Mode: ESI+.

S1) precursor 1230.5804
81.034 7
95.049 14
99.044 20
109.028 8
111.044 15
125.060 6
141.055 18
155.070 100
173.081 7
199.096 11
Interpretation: By mass alone: 155.070 C8H11O3+, 141.055 C7H9O3+, 125.060 C7H9O2+, 111.044 C6H7O2+, 109.028 C6H5O2+, 99.044 C5H7O2+, 95.049 C6H7O+, 81.034 C5H5O+. Retention 5.5 min.

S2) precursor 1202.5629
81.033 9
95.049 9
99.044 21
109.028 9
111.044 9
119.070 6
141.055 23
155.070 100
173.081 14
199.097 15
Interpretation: By mass alone: 155.070 C8H11O3+, 141.055 C7H9O3+, 119.070 C5H11O3+, 111.044 C6H7O2+, 109.028 C6H5O2+, 99.044 C5H7O2+, 95.049 C6H7O+, 81.033 C5H5O+. Retention 5.5 min.

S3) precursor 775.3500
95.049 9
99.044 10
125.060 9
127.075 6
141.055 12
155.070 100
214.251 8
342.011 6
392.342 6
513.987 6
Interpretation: By mass alone: 155.070 C8H11O3+, 141.055 C7H9O3+, 125.060 C7H9O2+, 99.044 C5H7O2+, 95.049 C6H7O+. Retention 5.5 min.

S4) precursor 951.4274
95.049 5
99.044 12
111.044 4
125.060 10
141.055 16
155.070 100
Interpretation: By mass alone: 155.070 C8H11O3+, 141.055 C7H9O3+, 125.060 C7H9O2+, 99.044 C5H7O2+, 95.049 C6H7O+. Retention 5.5 min.

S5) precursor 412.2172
81.034 34 "C5H5O+"
95.049 22 "C6H7O+"
99.044 36 "C5H7O2+"
109.028 18 "C6H5O2+"
111.044 19 "C6H7O2+"
113.060 21 "C6H9O2+"
127.075 11 "C7H11O2+"
141.055 23 "C7H9O3+"
155.070 100 "C8H11O3+"
173.081 43 "C8H13O4+"
Interpretation: Ion C17H34NO10+, likely [M+NH4]+ of C17H30O10; structure open. Retention 5.4 min.

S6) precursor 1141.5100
81.034 7 "C5H5O+"
95.049 8 "C6H7O+"
99.044 14 "C5H7O2+"
141.054 18 "C7H9O3+"
155.070 100 "C8H11O3+"
159.065 5 "C7H11O4+"
173.081 6 "C8H13O4+"
783.515 5
801.224 6
Interpretation: Best ion formula, uncertain: C48H85O30+. Another ion of the same compound would help confirm this. Retention 5.5 min.

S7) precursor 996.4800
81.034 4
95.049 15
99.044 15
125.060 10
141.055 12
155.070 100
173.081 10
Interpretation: By mass alone: 155.070 C8H11O3+, 141.055 C7H9O3+, 125.060 C7H9O2+, 99.044 C5H7O2+, 95.049 C6H7O+. Retention 5.4 min.

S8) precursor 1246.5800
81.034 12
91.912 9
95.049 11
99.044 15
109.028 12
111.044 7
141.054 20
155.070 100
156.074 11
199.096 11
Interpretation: By mass alone: 155.070 C8H11O3+, 141.054 C7H9O3+, 111.044 C6H7O2+, 109.028 C6H5O2+, 99.044 C5H7O2+, 95.049 C6H7O+, 81.034 C5H5O+. Retention 5.5 min.

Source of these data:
Species: Homo sapiens
Acquired on: Q Exactive
Study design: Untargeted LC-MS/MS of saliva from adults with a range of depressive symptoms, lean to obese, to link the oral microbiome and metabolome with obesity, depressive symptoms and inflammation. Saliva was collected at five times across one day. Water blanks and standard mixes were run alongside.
Run details: extract: 80% methanol; material: saliva; time: waking
Title: SEED - Saliva Dataset
